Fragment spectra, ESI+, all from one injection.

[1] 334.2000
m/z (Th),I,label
334.2021,1.000,precursor
316.1252,0.022,
235.1120,0.018,C17H15O+ loss of C2H13NO3
221.0926,0.115,
217.1376,0.027,
205.0974,0.043,
188.0707,0.250,C11H10NO2+ loss of C8H18O2
187.1082,0.025,
176.1436,0.018,C12H18N+ loss of C7H10O4
175.0869,0.068,
172.1160,0.016,
171.1132,0.021,
164.0740,0.074,
159.0919,0.027,
147.0472,0.017,
146.1176,0.018,C7H16NO2+ loss of C12H12O2
146.0600,0.061,C9H8NO+ loss of C10H20O3
143.1180,0.037,
136.0757,0.028,C8H10NO+ loss of C11H18O3
132.1021,0.021,C6H14NO2+
129.1022,0.078,
120.0809,0.053,C8H10N+
116.0707,0.028,C5H10NO2+
110.0713,0.053,
104.0529,0.048,
86.0966,0.268,C5H12N+
84.0809,0.083,C5H10N+
84.0446,0.052,C4H6NO+
Result: Best ion formula, uncertain: C19H28NO4+. A better scan would help confirm this. Retention 3.6 min.

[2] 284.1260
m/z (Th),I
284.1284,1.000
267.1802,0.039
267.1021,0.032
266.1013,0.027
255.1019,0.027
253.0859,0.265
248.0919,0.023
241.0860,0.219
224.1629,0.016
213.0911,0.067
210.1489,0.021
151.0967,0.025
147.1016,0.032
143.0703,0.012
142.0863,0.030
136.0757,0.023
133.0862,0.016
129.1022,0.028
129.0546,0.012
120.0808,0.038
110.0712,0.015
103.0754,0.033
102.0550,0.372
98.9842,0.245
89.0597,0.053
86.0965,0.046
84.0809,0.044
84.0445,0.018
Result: Fragments with one fitting formula: 151.0967 C6H15O4+, 147.1016 C7H15O3+, 142.0863 C7H12NO2+, 136.0757 C8H10NO+, 129.1022 C6H13N2O+, 120.0808 C8H10N+, 103.0754 C5H11O2+, 102.0550 C4H8NO2+, 89.0597 C4H9O2+, 86.0965 C5H12N+, 84.0809 C5H10N+. Retention 3.7 min.

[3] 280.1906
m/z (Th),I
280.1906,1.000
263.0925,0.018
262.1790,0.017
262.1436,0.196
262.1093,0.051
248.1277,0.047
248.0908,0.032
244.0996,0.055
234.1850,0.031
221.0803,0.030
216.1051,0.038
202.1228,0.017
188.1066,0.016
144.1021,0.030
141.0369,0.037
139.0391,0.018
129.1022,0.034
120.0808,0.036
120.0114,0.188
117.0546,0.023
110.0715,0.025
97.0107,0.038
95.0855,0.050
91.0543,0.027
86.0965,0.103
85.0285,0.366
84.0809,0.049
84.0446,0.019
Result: Composition C16H26NO3+; not identified further. A better scan would help confirm this. Retention 3.7 min.

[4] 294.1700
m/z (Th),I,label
294.1696,1.000,precursor
276.1959,0.026,
276.1598,0.031,C16H22NO3+ loss of H2O
276.1228,0.077,
262.1497,0.019,
262.1059,0.064,
259.1171,0.024,
248.1270,0.023,
244.0963,0.032,
236.1282,0.083,C13H18NO3+ loss of C3H6O
234.1128,0.017,C13H16NO3+ loss of C3H8O
218.1169,0.018,C13H16NO2+ loss of C3H8O2
216.1015,0.033,C13H14NO2+ loss of C3H10O2
202.0862,0.018,
176.1063,0.021,C11H14NO+ loss of C5H10O3
162.1026,0.073,
158.0965,0.025,C11H12N+ loss of C5H12O4
153.0786,0.016,
136.0755,0.023,C8H10NO+ loss of C8H14O3
129.1023,0.102,
125.0597,0.023,C7H9O2+ loss of C9H15NO2
120.0807,0.048,C8H10N+ loss of C8H14O4
116.0706,0.028,C5H10NO2+ loss of C11H14O2
110.0713,0.039,
101.0600,0.017,C5H9O2+ loss of C11H15NO2
86.0965,0.254,C5H12N+
84.0809,0.109,C5H10N+
84.0446,0.038,C4H6NO+
Result: Best ion formula, uncertain: C16H24NO4+. Retention 3.7 min.

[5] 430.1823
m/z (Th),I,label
430.1805,0.067,precursor
370.1609,0.059,C16H24N3O7+ loss of C2H4O2
287.1233,0.089,C12H19N2O6+ loss of C6H9NO3
270.0966,0.035,
269.1129,0.373,C12H17N2O5+ loss of C6H11NO4
227.1026,0.112,C10H15N2O4+
210.0759,0.083,C10H12NO4+
209.0920,0.135,C10H13N2O3+
182.0811,0.167,C9H12NO3+
150.0549,0.088,C8H8NO2+
144.0654,1.000,C6H10NO3+
129.1022,0.032,
122.0599,0.042,C7H8NO+
116.0705,0.079,C5H10NO2+
86.0965,0.075,C5H12N+
84.0445,0.476,C4H6NO+
Result: Best ion formula, uncertain: C18H28N3O9+. Retention 3.7 min.

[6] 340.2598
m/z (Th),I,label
340.2585,0.909,precursor
322.2487,1.000,C18H32N3O2+ loss of H2O
322.1296,0.031,
280.8820,0.041,
235.1189,0.039,
227.1754,0.206,C12H23N2O2+ loss of C6H11NO
226.1913,0.057,C12H24N3O+ loss of C6H10O2
209.1648,0.503,C12H21N2O+ loss of C6H13NO2
136.0756,0.036,
129.1021,0.101,C6H13N2O+
120.0807,0.101,C8H10N+
114.0913,0.206,C6H12NO+
113.1073,0.095,C6H13N2+
110.0712,0.052,C5H8N3+
96.0807,0.196,C6H10N+
86.0965,0.197,C5H12N+
84.0809,0.116,C5H10N+
84.0445,0.046,C4H6NO+
Result: Tentatively O=C1CCCCCNC(=O)CCCCCNC(=O)CCCCCN1 (C18H33N3O3, [M+H]+). Likely class: Lactams. Retention 3.7 min.
Candidates, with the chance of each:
O=C1CCCCCNC(=O)CCCCCNC(=O)CCCCCN1 as [M+H]+ 0.65
6-[6-(6-aminohexanoylamino)hexanoylamino]hexanoic acid, NCCCCCC(=O)NCCCCCC(=O)NCCCCCC(=O)O as [M+H-H2O]+ 0.03
not listed 0.32

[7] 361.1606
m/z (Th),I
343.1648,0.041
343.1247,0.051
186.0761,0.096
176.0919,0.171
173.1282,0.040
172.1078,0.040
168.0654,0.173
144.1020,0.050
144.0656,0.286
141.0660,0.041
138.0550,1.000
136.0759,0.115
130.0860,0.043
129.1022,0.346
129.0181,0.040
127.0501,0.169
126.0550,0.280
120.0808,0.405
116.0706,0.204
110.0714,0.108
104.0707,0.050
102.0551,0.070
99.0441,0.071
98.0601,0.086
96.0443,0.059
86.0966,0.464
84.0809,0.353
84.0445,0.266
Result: Candidate ion formulas, none certain: C15H25N2O8+ 0.82. Top candidate: [M+H]+ of C15H24N2O8. If C15H25N2O8+: assigned ions: 186.0761 C8H12NO4+, 176.0919 C7H14NO4+, 173.1282 C8H17N2O2+, 168.0654 C8H10NO3+, 144.1020 C7H14NO2+, 144.0656 C6H10NO3+, 141.0660 C6H9N2O2+, 138.0550 C7H8NO2+, 136.0759 C8H10NO+, 130.0860 C6H12NO2+, 129.1022 C6H13N2O+, 129.0181 C5H5O4+, 127.0501 C5H7N2O2+, 126.0550 C6H8NO2+, 120.0808 C8H10N+, 116.0706 C5H10NO2+, 104.0707 C4H10NO2+, 102.0551 C4H8NO2+, 99.0441 C5H7O2+, 98.0601 C5H8NO+, 96.0443 C5H6NO+, 86.0966 C5H12N+, 84.0809 C5H10N+, 84.0445 C4H6NO+. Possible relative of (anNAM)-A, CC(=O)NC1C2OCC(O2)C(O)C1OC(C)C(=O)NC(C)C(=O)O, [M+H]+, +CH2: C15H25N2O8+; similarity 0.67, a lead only. Retention 3.7 min.

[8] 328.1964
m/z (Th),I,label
311.1694,0.132,C13H27O8+ loss of NH3
177.1120,0.056,C8H17O4+ from *CCOCCOCCOCCO
161.0807,0.075,C7H13O4+ loss of C6H17NO4
133.0858,0.156,C6H13O3+ from *CCOCCOCCO
117.0545,1.000,C5H9O3+
89.0597,0.248,C4H9O2+ from *CCOCCO
Result: [M+NH4]+ of C13H26O8, probably COC(=O)COCCOCCOCCOCCOCCO. Likely class: Carboxylic acids and derivatives. Retention 3.7 min.
Candidates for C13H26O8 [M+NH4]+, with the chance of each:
COC(=O)COCCOCCOCCOCCOCCO 0.73
not listed 0.27

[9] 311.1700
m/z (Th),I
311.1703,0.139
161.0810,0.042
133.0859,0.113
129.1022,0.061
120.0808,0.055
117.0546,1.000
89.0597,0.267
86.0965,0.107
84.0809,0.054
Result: Fragments with one fitting formula: 133.0859 C6H13O3+, 129.1022 C6H13N2O+, 120.0808 C8H10N+, 117.0546 C5H9O3+, 89.0597 C4H9O2+, 86.0965 C5H12N+, 84.0809 C5H10N+. Retention 3.7 min.

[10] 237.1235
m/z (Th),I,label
237.1248,0.181,precursor
205.1335,0.053,
192.1017,0.055,C11H14NO2+ loss of CH3NO
180.1019,0.548,C10H14NO2+ loss of C2H3NO
177.1024,0.303,C10H13N2O+ loss of C2H4O2
164.1072,0.049,C10H14NO+ loss of C2H3NO2
163.0752,0.050,C10H11O2+ loss of C2H6N2O
160.0680,0.033,
148.0217,0.048,
133.0859,0.043,
129.1022,0.098,C6H13N2O+ loss of C6H4O2
121.0647,0.034,
120.0808,1.000,C8H10N+ loss of C4H7NO3
117.0909,0.049,C6H13O2+ loss of C6H4N2O
103.0754,0.130,C5H11O2+ loss of C7H6N2O
89.0598,0.046,
86.0965,0.118,C5H12N+ loss of C7H5NO3
84.0810,0.064,C5H10N+ loss of C7H7NO3
Result: Tentatively methyl (2S)-2-[(2-aminoacetyl)amino]-3-phenylpropanoate, COC(=O)C(Cc1ccccc1)NC(=O)CN or a related isomer (C12H16N2O3, [M+H]+). Likely class: Carboxylic acids and derivatives. Retention 3.8 min.
Candidates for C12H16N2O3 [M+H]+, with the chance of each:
methyl (2S)-2-[(2-aminoacetyl)amino]-3-phenylpropanoate, COC(=O)C(Cc1ccccc1)NC(=O)CN 0.52
not listed 0.48

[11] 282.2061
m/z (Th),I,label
282.2060,1.000,precursor
265.1281,0.019,
264.1957,0.055,C16H26NO2+ loss of H2O
236.2008,0.079,C15H26NO+ loss of CH2O2
233.1019,0.083,
159.0652,0.520,
145.0495,0.019,
133.0859,0.074,
129.1021,0.020,
120.0807,0.029,C8H10N+ loss of C8H18O3
115.0389,0.182,C5H7O3+ loss of C11H21N
99.0440,0.164,C5H7O2+ loss of C11H21NO
89.0597,0.057,
87.0441,0.028,C4H7O2+ loss of C12H21NO
86.0965,0.037,C5H12N+ loss of C11H16O3
84.0809,0.019,
Result: Best ion formula, uncertain: C16H28NO3+. Retention 3.8 min.

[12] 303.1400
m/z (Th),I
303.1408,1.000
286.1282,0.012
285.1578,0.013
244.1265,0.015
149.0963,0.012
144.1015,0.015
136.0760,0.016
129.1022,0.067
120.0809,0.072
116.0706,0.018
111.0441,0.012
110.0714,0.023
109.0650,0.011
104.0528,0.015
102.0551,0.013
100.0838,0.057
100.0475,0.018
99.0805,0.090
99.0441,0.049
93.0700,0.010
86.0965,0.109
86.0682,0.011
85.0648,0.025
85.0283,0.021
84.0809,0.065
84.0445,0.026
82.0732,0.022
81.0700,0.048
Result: Fragments with one fitting formula: 149.0963 C10H13O+, 111.0441 C6H7O2+, 110.0714 C5H8N3+, 109.0650 C7H9O+, 102.0551 C4H8NO2+, 99.0805 C6H11O+, 99.0441 C5H7O2+, 93.0700 C7H9+, 86.0965 C5H12N+, 85.0648 C5H9O+, 85.0283 C4H5O2+, 84.0809 C5H10N+, 84.0445 C4H6NO+, 81.0700 C6H9+. Retention 3.8 min.

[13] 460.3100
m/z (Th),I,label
460.3145,0.106,precursor
415.2539,0.361,C18H39O10+ loss of C2H7N
371.2296,0.041,
327.2018,0.049,C14H31O8+ loss of C6H15NO2
283.1741,0.042,C12H27O7+ loss of C8H19NO3
221.1383,0.052,C10H21O5+
177.1123,0.335,C8H17O4+
136.0760,0.030,
133.0860,0.925,C6H13O3+
129.1023,0.126,
120.0809,0.055,
116.0707,0.047,
110.0714,0.042,
89.0598,1.000,C4H9O2+
87.0442,0.061,C4H7O2+
86.0966,0.171,
84.0809,0.119,
84.0446,0.055,
Result: Tentatively PEG-10EO, CCOCCOCCOCCOCCOCCOCCOCCOCCOCCO (C20H42O10, [M+NH4]+). Likely class: Organooxygen compounds. Retention 3.8 min.
Candidates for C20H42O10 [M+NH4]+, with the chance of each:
PEG-10EO, CCOCCOCCOCCOCCOCCOCCOCCOCCOCCO 0.52
not listed 0.48

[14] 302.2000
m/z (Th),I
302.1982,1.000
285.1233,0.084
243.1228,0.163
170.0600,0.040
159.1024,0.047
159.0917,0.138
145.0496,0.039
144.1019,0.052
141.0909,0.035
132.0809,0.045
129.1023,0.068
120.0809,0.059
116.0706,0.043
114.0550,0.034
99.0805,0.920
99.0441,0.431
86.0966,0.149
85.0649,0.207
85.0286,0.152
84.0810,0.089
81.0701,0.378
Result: Fragments with one fitting formula: 129.1023 C6H13N2O+, 99.0805 C6H11O+, 99.0441 C5H7O2+, 86.0966 C5H12N+, 85.0649 C5H9O+, 85.0286 C4H5O2+, 84.0810 C5H10N+, 81.0701 C6H9+. Retention 3.8 min.

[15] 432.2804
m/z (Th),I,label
415.2537,0.196,C18H39O10+ loss of NH3
221.1384,0.040,
177.1122,0.208,C8H17O4+ from *CCOCCOCCOCCO
133.0859,0.711,C6H13O3+ from *CCOCCOCCO
89.0597,1.000,C4H9O2+ from *CCOCCO
87.0441,0.051,C4H7O2+
Result: [M+NH4]+ of C18H38O10, probably Nonaethylene glycol, OCCOCCOCCOCCOCCOCCOCCOCCOCCO. Likely class: Organooxygen compounds. Retention 3.8 min.
Candidates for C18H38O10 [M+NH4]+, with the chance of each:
Nonaethylene glycol, OCCOCCOCCOCCOCCOCCOCCOCCOCCO 0.88
not listed 0.12

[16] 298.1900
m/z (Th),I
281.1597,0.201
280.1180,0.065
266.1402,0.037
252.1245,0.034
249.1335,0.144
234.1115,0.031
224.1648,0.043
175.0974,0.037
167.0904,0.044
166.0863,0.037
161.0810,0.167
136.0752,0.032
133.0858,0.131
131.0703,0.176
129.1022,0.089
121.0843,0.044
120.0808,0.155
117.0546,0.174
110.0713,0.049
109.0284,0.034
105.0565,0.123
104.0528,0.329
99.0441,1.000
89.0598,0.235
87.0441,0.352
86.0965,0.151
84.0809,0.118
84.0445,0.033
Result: Fragments with one fitting formula: 133.0858 C6H13O3+, 129.1022 C6H13N2O+, 120.0808 C8H10N+, 89.0598 C4H9O2+, 87.0441 C4H7O2+, 86.0965 C5H12N+, 84.0809 C5H10N+. Retention 3.8 min.

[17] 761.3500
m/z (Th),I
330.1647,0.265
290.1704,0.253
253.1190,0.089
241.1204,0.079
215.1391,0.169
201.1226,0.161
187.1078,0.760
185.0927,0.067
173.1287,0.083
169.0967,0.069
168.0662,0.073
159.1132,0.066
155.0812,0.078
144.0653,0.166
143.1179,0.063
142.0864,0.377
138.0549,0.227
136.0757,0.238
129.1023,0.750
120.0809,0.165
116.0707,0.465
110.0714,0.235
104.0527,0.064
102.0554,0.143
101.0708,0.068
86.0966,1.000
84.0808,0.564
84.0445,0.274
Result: Fragments with one fitting formula: 173.1287 C8H17N2O2+, 168.0662 C8H10NO3+, 159.1132 C7H15N2O2+, 144.0653 C6H10NO3+, 143.1179 C7H15N2O+, 142.0864 C7H12NO2+, 138.0549 C7H8NO2+, 136.0757 C8H10NO+, 129.1023 C6H13N2O+, 120.0809 C8H10N+, 116.0707 C5H10NO2+, 110.0714 C5H8N3+, 102.0554 C4H8NO2+, 101.0708 C4H9N2O+, 86.0966 C5H12N+, 84.0808 C5H10N+, 84.0445 C4H6NO+. Retention 3.8 min.

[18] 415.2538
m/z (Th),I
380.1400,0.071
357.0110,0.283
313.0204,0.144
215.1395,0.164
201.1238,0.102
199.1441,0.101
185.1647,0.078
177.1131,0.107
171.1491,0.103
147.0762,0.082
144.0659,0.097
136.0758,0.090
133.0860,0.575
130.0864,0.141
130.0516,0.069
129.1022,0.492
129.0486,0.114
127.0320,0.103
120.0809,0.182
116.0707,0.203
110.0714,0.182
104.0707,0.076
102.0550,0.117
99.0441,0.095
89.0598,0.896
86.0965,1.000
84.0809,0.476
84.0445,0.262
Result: Fragments with one fitting formula: 171.1491 C9H19N2O+, 147.0762 C5H11N2O3+, 144.0659 C6H10NO3+, 136.0758 C8H10NO+, 133.0860 C6H13O3+, 130.0864 C6H12NO2+, 129.1022 C6H13N2O+, 120.0809 C8H10N+, 116.0707 C5H10NO2+, 110.0714 C5H8N3+, 104.0707 C4H10NO2+, 102.0550 C4H8NO2+, 99.0441 C5H7O2+, 89.0598 C4H9O2+, 86.0965 C5H12N+, 84.0809 C5H10N+, 84.0445 C4H6NO+. Retention 3.9 min.

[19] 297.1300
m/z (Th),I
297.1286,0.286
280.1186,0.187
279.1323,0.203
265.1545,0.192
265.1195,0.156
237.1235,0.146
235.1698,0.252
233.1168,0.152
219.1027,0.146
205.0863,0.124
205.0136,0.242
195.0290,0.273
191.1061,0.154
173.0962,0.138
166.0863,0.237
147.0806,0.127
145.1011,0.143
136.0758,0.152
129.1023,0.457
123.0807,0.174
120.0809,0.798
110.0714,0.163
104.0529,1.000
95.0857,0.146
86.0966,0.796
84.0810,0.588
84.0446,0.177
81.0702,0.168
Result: Fragments with one fitting formula: 145.1011 C11H13+, 129.1023 C6H13N2O+, 123.0807 C8H11O+, 110.0714 C5H8N3+, 95.0857 C7H11+, 86.0966 C5H12N+, 84.0810 C5H10N+, 84.0446 C4H6NO+, 81.0702 C6H9+. Retention 3.9 min.

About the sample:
Source given for the study: environmental samples
Instrument: Q Exactive
Extract: solid-phase extraction (PPL)
Setting: coral reef, Moorea
Material: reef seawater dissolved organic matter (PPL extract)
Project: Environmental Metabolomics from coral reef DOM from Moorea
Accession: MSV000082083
